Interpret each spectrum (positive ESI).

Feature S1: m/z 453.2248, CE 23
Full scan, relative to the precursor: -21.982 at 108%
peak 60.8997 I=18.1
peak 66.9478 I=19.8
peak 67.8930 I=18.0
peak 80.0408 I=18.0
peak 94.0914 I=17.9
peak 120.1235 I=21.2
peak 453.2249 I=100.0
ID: Ion formula probably C25H34NaO6+. A better scan would help confirm this. Some main peaks are unassigned, so the spectrum may be mixed. RT = 1517 s

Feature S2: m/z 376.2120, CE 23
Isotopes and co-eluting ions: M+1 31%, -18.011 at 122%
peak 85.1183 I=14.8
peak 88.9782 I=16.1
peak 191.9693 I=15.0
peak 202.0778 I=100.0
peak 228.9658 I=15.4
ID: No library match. Tentative formulas, best first: C21H30NO5+ (score 0.20, explains 39%). RT = 1520 s

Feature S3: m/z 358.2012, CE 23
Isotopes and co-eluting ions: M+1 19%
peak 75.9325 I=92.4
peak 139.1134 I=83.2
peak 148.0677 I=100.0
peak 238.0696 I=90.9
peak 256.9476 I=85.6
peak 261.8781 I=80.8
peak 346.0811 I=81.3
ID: Ion formula probably C21H28NO4+. A better scan would help confirm this. Some main peaks are unassigned, so the spectrum may be mixed. RT = 1517 s

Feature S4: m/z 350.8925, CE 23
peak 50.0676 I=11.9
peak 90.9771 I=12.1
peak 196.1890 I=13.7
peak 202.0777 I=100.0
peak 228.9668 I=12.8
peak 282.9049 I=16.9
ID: Reads as inorganic or metal-containing ion. RT = 1521 s

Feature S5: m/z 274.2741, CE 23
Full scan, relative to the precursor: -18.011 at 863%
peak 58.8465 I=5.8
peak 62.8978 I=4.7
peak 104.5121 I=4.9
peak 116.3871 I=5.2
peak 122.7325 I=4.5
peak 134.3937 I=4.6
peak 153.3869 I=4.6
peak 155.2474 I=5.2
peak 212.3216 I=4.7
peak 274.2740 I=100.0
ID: Ion formula probably C16H36NO2+. A better scan would help confirm this. RT = 1515 s

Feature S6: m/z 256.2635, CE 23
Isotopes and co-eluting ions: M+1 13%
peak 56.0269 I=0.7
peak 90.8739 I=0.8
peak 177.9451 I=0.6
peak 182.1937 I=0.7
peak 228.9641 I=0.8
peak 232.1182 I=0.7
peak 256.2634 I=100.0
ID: Ion formula probably C16H34NO+. This ion alone may not settle the call. RT = 1524 s

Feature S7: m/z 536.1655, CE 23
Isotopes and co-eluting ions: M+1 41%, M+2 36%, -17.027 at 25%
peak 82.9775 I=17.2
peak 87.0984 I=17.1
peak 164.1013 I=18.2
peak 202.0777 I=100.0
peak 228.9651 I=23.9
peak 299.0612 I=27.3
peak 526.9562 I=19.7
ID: Reads as siloxane background ion. A better scan would help confirm this. RT = 1520 s

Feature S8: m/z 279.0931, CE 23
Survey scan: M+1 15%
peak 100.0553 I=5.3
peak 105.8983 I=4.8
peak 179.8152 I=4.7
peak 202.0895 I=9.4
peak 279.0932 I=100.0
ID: Ion formula probably C18H16OP+. A better scan would help confirm this. RT = 1515 s

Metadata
Organism: Homo sapiens
Instrument: Thermo Orbitrap Exploris 240
Material: cultured fibroblast cells
Treatment: HCMV infection (TB40/E-GFP)
Strain: HFF-hTERT fibroblasts
Time: 72 hours post infection
Sample metadata: sample source: Primary human fibroblast cells (HFF)
Study: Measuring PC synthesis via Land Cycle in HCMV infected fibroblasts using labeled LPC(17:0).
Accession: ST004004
